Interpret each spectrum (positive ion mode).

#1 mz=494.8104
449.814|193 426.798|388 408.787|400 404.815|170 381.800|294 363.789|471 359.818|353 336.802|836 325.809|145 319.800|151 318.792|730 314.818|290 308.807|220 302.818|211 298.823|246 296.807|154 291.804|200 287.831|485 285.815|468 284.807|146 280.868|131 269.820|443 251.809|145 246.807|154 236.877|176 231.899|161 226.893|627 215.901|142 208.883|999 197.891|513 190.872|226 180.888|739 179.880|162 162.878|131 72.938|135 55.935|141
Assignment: Reads as inorganic or metal-containing ion. Estimated probability 0.80. Eluted at 21.6 min.

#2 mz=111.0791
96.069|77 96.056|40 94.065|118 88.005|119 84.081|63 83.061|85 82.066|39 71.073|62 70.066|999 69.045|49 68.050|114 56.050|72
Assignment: Fragments with one fitting formula: 83.061 C4H7N2+, 70.066 C4H8N+, 68.050 C4H6N+, 56.050 C3H6N+. Often a marker: 70.066 (proline immonium); isomers are possible. No formula scored well. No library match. Eluted at 21.6 min.

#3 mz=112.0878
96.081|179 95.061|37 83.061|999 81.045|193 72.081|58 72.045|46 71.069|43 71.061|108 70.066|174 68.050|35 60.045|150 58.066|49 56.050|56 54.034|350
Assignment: C5H10N3+; most likely C5H9N3 as [M+H]+. No structure assigned. Estimated probability 0.76. Eluted at 21.7 min.
Ranked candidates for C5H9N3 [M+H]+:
  Betazole, NCCc1ccn[nH]1 21%
  N-methyl-1,2-dihydropyrimidin-6-amine, CNC1=CC=NCN1 3%
  not listed 76%
Assigned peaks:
  m/z 83.061 C4H7N2+ (loss of CH3N)
  m/z 81.045 C4H5N2+ (loss of CH5N)
  m/z 72.081 C4H10N+ (loss of CN2)
  m/z 71.061 C3H7N2+ (loss of C2H3N)
  m/z 70.066 C4H8N+ (loss of CH2N2)
  m/z 58.066 C3H8N+ (loss of C2H2N2)
  m/z 56.050 C3H6N+ (loss of C2H4N2)
  m/z 54.034 C3H4N+ (loss of C2H6N2)

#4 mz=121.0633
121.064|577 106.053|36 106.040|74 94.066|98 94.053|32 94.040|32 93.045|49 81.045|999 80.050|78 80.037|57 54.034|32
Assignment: Fragments with one fitting formula: 106.040 C5H4N3+, 81.045 C4H5N2+, 80.050 C5H6N+. No formula scored well. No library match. Eluted at 21.7 min.

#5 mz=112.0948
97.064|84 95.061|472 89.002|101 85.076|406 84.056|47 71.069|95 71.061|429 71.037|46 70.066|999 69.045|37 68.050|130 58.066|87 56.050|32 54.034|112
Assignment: No formula scored well. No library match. Eluted at 21.7 min.

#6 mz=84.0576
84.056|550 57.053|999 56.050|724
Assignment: C3H6N3+; most likely C3H5N3 as [M+H]+. No structure assigned. Eluted at 21.7 min.

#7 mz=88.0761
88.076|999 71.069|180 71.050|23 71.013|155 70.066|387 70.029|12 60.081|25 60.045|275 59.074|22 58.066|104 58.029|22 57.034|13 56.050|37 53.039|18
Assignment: Mass differences fit H2O to 70.066, C2H4 to 60.045, CH2O to 58.066. Fragments with one fitting formula: 71.050 C4H7O+, 70.066 C4H8N+, 60.081 C3H10N+, 60.045 C2H6NO+, 58.066 C3H8N+, 58.029 C2H4NO+, 56.050 C3H6N+. Often a marker: 70.066 (proline immonium); isomers are possible. No formula scored well. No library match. Eluted at 21.7 min.

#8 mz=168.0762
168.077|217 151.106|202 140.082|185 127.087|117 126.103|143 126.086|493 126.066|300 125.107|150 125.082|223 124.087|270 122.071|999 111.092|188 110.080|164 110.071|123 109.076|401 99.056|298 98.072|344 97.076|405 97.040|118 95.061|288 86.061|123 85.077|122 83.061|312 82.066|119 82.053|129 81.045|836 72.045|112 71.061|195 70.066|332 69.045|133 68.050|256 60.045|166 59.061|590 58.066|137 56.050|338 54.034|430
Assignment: C7H10N3O2+; most likely C7H9N3O2 as [M+H]+. No structure assigned. Estimated probability 0.73. Eluted at 21.7 min.
Ranked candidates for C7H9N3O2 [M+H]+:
  2-(4-amino-2-methylpyrimidin-5-yl)acetic acid, Cc1ncc(CC(=O)O)c(N)n1 17%
  Spinacine, O=C(O)C1Cc2[nH]cnc2CN1 5%
  not listed 78%
Assigned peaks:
  m/z 168.077 precursor
  m/z 140.082 C6H10N3O+ (loss of CO)
  m/z 126.066 C5H8N3O+ (loss of C2H2O)
  m/z 124.087 C6H10N3+ (loss of CO2)
  m/z 122.071 C6H8N3+ (loss of CH2O2)
  m/z 110.071 C5H8N3+ (loss of C2H2O2)
  m/z 109.076 C6H9N2+ (loss of CHNO2)
  m/z 99.056 C4H7N2O+ (loss of C3H3NO)
  m/z 98.072 C4H8N3+ (loss of C3H2O2)
  m/z 97.076 C5H9N2+ (loss of C2HNO2)
  m/z 97.040 C4H5N2O+ (loss of C3H5NO)
  m/z 95.061 C5H7N2+ (loss of C2H3NO2)
  m/z 86.061 C4H8NO+ (loss of C3H2N2O)
  m/z 85.077 C4H9N2+ (loss of C3HNO2)
  m/z 83.061 C4H7N2+ (loss of C3H3NO2)
  m/z 82.066 C5H8N+ (loss of C2H2N2O2)
  m/z 81.045 C4H5N2+ (loss of C3H5NO2)
  m/z 72.045 C3H6NO+ (loss of C4H4N2O)
  m/z 71.061 C3H7N2+ (loss of C4H3NO2)
  m/z 70.066 C4H8N+ (loss of C3H2N2O2)
  m/z 69.045 C3H5N2+ (loss of C4H5NO2)
  m/z 68.050 C4H6N+
  m/z 60.045 C2H6NO+
  m/z 59.061 C2H7N2+
  m/z 58.066 C3H8N+
  m/z 56.050 C3H6N+
  m/z 54.034 C3H4N+

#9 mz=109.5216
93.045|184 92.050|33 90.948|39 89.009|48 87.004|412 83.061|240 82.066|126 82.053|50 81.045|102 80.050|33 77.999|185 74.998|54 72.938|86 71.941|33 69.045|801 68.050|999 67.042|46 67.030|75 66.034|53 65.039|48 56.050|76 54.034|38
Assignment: No formula scored well. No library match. Eluted at 21.7 min.

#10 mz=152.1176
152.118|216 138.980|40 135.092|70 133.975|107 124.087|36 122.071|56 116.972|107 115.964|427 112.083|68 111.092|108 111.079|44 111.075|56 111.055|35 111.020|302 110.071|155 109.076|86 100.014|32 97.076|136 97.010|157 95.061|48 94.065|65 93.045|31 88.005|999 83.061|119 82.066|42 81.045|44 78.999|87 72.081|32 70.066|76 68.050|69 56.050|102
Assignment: Tentative composition C8H14N3+. Much of the strong signal is not assigned to this ion. Eluted at 21.8 min.

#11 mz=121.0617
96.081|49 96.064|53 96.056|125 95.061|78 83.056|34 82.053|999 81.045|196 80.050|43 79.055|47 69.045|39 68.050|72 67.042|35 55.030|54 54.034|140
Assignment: Fragments with one fitting formula: 68.050 C4H6N+, 55.030 C2H3N2+, 54.034 C3H4N+. No formula scored well. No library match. Eluted at 21.8 min.

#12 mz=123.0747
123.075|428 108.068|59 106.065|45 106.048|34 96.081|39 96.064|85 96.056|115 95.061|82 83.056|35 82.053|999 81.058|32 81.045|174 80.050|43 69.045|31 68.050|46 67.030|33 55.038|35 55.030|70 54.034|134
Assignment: Tentative composition C6H8N3+. The selected precursor is its M+1 isotope peak. Estimated probability 0.83. Eluted at 21.8 min.

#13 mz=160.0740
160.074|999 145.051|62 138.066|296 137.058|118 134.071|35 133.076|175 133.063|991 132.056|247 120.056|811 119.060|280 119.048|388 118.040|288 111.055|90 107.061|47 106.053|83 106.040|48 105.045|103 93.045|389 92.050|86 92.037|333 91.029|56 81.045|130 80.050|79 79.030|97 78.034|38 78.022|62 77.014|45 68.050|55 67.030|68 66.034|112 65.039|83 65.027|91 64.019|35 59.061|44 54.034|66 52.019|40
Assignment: Mass differences fit HCN to 133.063. Fragments with one fitting formula: 132.056 C7H6N3+, 120.056 C6H6N3+, 119.060 C7H7N2+, 118.040 C6H4N3+, 105.045 C6H5N2+, 93.045 C5H5N2+, 92.050 C6H6N+, 91.029 C5H3N2+, 81.045 C4H5N2+, 80.050 C5H6N+, 68.050 C4H6N+, 67.030 C3H3N2+, 66.034 C4H4N+, 65.039 C5H5+, 54.034 C3H4N+. No formula scored well. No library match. Eluted at 21.8 min.

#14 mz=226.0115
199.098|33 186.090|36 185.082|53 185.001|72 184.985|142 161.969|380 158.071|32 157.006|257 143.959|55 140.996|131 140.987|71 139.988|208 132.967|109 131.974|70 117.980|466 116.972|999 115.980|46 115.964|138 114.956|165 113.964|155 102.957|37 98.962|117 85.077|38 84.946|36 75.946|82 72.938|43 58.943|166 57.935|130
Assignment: Reads as inorganic or metal-containing ion. Estimated probability 0.80. Eluted at 21.8 min.

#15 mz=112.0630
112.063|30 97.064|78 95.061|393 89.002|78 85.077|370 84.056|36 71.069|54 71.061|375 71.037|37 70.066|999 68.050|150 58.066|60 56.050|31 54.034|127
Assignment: Fragments with one fitting formula: 95.061 C5H7N2+, 71.061 C3H7N2+, 70.066 C4H8N+, 68.050 C4H6N+, 58.066 C3H8N+, 54.034 C3H4N+. Often a marker: 70.066 (proline immonium); isomers are possible. No formula scored well. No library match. Eluted at 21.9 min.

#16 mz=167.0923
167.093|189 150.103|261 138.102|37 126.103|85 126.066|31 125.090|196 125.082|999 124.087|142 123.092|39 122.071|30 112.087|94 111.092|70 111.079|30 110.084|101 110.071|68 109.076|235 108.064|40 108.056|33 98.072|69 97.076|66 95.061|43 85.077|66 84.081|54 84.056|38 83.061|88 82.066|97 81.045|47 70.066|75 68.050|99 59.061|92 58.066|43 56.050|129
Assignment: C7H11N4O+; most likely C7H10N4O as [M+H]+. No structure assigned. Likely class: Organonitrogen compounds. Estimated probability 0.88. Eluted at 21.9 min.
Ranked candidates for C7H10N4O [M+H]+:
  CC(=O)Nc1nc(C)nc(C)n1 (in silico) 9%
  CC(=O)Nc1nnc(C)c(C)n1 (in silico) 5%
  N-(4-amino-2-methylpyrimidin-5-yl)acetamide, CC(=O)Nc1cnc(C)nc1N 4%
  not listed 82%
Assigned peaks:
  m/z 167.093 precursor
  m/z 125.082 C5H9N4+ (loss of C2H2O)
  m/z 124.087 C6H10N3+ (loss of HNCO)
  m/z 112.087 C5H10N3+ (loss of C2HNO)
  m/z 111.092 C6H11N2+ (loss of CN2O)
  m/z 110.071 C5H8N3+ (loss of C2H3NO)
  m/z 109.076 C6H9N2+ (loss of CH2N2O)
  m/z 98.072 C4H8N3+ (loss of C3H3NO)
  m/z 97.076 C5H9N2+ (loss of C2H2N2O)
  m/z 95.061 C5H7N2+ (loss of C2H4N2O)
  m/z 85.077 C4H9N2+ (loss of C3H2N2O)
  m/z 84.081 C5H10N+ (loss of C2HN3O)
  m/z 83.061 C4H7N2+ (loss of C3H4N2O)
  m/z 82.066 C5H8N+ (loss of C2H3N3O)
  m/z 81.045 C4H5N2+ (loss of C3H6N2O)
  m/z 70.066 C4H8N+ (loss of C3H3N3O)
  m/z 68.050 C4H6N+ (loss of C3H5N3O)
  m/z 59.061 C2H7N2+
  m/z 58.066 C3H8N+
  m/z 56.050 C3H6N+

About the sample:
Organism or sample type: Arabidopsis thaliana
MS platform: Q Exactive
Sample: genotype: sulfotransferase 2a mutant; extract: methanol-water (1:1); method: C18 reverse phase, positive ESI, Q Exactive; time: 6 h after wounding; setting: far-red enriched light; material: leaves; treatment: wounding
Project: Athaliana WT mutant 0-6h positive mode
Accession: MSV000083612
